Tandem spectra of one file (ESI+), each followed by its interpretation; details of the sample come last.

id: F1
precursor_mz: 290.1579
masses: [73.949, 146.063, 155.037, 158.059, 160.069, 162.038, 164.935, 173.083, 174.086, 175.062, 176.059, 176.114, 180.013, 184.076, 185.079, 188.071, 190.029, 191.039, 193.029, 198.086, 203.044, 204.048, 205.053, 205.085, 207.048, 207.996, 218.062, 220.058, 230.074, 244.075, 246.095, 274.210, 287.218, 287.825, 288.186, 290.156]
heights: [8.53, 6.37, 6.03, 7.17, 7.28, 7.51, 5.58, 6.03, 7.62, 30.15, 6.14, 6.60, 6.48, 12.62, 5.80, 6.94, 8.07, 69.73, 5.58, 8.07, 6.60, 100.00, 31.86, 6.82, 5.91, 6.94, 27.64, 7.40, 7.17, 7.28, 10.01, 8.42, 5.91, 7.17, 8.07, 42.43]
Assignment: Tentative composition C17H24NOS+. RT = 6.5 min.
Peak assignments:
  290.156: C17H24NOS+ precursor
  246.095: C14H16NOS+ loss of C3H8
  218.062: C12H12NOS+ loss of C5H12
  204.048: C11H10NOS+ loss of C6H14
  184.076: C12H10NO+
  162.038: C9H8NS+
  158.059: C10H8NO+
  146.063: C6H12NOS+

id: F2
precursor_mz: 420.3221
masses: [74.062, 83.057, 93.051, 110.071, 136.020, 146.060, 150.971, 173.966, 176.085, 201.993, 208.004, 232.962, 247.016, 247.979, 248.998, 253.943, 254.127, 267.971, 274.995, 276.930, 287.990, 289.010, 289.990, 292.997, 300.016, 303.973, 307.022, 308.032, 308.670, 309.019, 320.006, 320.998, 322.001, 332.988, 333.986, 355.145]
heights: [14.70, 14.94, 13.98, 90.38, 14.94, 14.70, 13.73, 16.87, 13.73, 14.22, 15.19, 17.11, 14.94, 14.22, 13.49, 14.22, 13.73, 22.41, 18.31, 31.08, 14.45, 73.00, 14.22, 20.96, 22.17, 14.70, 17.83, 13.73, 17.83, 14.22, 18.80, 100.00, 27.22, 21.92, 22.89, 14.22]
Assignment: Tentative composition C24H42N3O3+. Much of the strong signal is not assigned to this ion. RT = 6.7 min

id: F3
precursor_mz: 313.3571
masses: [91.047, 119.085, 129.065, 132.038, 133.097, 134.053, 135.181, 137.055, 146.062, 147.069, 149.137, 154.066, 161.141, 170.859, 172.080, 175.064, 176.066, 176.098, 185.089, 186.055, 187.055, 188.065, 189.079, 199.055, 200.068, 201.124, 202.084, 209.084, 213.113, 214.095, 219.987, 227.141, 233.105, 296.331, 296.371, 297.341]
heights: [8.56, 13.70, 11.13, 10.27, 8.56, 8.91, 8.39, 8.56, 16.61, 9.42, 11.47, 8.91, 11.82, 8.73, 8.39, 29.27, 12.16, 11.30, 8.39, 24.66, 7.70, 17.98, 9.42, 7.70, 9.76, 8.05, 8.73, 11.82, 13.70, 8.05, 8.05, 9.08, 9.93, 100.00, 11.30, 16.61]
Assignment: Tentative composition C20H45N2+. Much of the strong signal is not assigned to this ion. RT = 7.8 min

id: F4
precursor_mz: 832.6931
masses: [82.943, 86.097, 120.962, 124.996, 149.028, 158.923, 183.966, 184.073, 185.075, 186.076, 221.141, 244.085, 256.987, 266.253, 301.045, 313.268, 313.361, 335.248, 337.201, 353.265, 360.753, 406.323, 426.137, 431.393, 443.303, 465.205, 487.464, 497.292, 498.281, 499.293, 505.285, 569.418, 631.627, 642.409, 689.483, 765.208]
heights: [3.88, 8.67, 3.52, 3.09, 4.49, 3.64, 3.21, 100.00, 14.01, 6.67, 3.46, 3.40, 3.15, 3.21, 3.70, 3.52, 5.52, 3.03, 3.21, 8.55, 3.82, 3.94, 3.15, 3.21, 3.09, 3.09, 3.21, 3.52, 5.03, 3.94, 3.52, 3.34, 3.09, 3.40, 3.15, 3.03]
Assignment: Tentative composition C47H96N2O7P+. The selected precursor is its M+1 isotope peak. RT = 8.3 min

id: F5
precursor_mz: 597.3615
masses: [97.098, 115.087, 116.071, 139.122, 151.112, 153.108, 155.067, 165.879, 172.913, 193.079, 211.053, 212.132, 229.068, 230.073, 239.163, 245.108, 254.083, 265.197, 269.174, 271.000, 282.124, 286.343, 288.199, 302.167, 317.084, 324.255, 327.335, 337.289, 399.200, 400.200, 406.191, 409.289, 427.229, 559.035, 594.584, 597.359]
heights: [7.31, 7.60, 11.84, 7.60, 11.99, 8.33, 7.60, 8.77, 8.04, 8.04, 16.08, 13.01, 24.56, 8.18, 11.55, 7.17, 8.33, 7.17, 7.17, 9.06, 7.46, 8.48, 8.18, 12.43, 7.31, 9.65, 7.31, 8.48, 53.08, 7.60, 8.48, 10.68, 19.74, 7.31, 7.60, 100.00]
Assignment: Low-mass fragments fit 116.071 C5H10NO2+, 115.087 C5H11N2O+. RT = 8.5 min

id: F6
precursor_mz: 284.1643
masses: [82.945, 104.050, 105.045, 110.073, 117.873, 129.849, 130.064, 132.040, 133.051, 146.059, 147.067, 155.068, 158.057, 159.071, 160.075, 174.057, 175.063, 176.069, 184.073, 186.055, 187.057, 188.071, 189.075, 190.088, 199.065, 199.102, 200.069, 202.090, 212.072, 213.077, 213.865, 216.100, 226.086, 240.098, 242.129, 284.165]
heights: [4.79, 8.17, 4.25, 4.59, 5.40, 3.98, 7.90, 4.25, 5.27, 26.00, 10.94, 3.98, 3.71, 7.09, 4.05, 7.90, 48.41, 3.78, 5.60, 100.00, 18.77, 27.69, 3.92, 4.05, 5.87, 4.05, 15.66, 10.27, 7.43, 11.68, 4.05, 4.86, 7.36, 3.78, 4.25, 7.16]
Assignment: Tentative composition C18H22NO2+. This spectrum alone may not be enough to confirm it. RT = 11.1 min.
Chance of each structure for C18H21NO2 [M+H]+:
  CCCCCC=CC=Cc1cc(=O)c2ccccc2n1O (in silico), p=10%
  not listed, p=90%
Peak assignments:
  284.165: C18H22NO2+ precursor
  226.086: C14H12NO2+ loss of C4H10
  216.100: C13H14NO2+ loss of C5H8
  212.072: C13H10NO2+ loss of C5H12
  200.069: C12H10NO2+ loss of C6H12
  190.088: C11H12NO2+ loss of C7H10
  188.071: C11H10NO2+ loss of C7H12
  186.055: C11H8NO2+ loss of C7H14
  160.075: C10H10NO+
  146.059: C9H8NO+
  104.050: C7H6N+

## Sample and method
Species named by the depositors: Homo sapiens
MS platform: maXis
Preparation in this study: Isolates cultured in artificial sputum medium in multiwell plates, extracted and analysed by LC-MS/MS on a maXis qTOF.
Material: culture
Medium: artificial sputum medium
Data set: CF Strains ASM Media
